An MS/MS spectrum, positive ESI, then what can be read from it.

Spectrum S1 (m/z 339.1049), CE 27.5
339.105=100% C14H20NaO8+ (precursor)
187.039=1% C11H7O3+
185.042=2% C6H10NaO5+
177.052=1% C8H10NaO3+
164.070=1%
160.076=1%
147.044=4% C9H7O2+
123.044=6% C7H7O2+
119.050=1% C8H7O+
91.055=1% C7H7+
Result: Ion formula probably C14H20NaO8+.
Candidates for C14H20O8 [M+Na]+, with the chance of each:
  CC(C)=C1OC(C)=C(OC2OC(CO)C(O)C(O)C2O)C1=O 5%
  CC=CC1=CC(=O)C(OC2OC(CO)C(O)C(O)C2O)C1O 5%
  taxicatin, COc1cc(OC)cc(OC2OC(CO)C(O)C(O)C2O)c1 4%
  Cimidahurinine, OCCc1ccc(O)c(OC2OC(CO)C(O)C(O)C2O)c1 4%
  something else 82%

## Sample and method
Source given for the study: Schisandra chinensis
Acquired on: Q Exactive
Title: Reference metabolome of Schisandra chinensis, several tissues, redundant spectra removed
